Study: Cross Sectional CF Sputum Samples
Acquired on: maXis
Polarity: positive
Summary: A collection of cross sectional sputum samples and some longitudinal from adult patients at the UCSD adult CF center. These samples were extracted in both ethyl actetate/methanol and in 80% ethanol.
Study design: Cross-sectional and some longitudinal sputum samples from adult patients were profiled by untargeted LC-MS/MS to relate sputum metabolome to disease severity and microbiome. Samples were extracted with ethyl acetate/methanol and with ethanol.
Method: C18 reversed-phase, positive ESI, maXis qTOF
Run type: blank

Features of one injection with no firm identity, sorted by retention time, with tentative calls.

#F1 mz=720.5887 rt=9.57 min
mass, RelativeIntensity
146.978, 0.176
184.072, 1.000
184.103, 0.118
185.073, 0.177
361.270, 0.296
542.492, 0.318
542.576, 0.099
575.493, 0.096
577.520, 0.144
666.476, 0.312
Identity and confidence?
Likely the lipid PC O-32:0 (C40H82NO7P, [M+H]+).

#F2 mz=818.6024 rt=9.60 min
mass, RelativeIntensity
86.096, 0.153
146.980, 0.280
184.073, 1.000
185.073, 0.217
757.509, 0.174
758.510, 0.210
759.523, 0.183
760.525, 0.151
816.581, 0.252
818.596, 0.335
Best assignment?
Likely formula C48H84NO7P ([M+H]+, ion C48H85NO7P+).
Peak formulas, by exact mass: m/z 86.096 C5H12N+; m/z 760.525 C44H75NO7P+ (loss of C4H10); m/z 818.596 precursor

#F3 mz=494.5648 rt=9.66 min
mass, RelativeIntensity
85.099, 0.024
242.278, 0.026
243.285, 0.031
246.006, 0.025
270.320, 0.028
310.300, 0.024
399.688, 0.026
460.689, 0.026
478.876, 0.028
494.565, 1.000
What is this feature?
Tentative composition C34H72N+.

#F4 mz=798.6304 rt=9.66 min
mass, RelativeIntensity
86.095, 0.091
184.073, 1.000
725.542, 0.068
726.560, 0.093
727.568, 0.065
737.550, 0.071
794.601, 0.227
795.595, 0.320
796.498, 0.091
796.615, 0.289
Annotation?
Tentatively the lipid PC O-38:3 (C46H88NO7P, [M+H]+). A better scan would help confirm this.

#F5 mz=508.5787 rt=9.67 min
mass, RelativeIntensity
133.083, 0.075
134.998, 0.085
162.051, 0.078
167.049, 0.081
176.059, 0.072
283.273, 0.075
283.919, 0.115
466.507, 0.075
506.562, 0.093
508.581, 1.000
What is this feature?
Tentative composition C35H74N+. A better scan would help confirm this.

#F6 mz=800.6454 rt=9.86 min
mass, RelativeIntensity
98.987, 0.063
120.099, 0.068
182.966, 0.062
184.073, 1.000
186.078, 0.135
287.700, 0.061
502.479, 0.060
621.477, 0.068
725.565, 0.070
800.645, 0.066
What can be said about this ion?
Tentatively the lipid PC O-38:2 (C46H90NO7P, [M+H]+). A better scan would help confirm this.
Peak formulas, by exact mass: m/z 502.479 C30H64NO4+; m/z 800.645 precursor

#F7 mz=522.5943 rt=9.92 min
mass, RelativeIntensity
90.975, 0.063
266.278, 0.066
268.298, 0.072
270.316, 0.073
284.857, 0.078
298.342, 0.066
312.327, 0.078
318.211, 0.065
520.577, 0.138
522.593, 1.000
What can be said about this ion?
Tentative composition C36H76N+. A better scan would help confirm this.

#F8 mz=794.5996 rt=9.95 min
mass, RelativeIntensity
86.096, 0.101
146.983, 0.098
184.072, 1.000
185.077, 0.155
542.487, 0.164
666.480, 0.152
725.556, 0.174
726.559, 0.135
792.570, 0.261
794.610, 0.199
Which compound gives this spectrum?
Tentative composition C46H85NO7P+. A better scan would help confirm this.
Peak formulas, by exact mass: m/z 86.096 C5H12N+; m/z 726.559 C45H77NO4P+ (loss of CH8O3); m/z 794.610 precursor
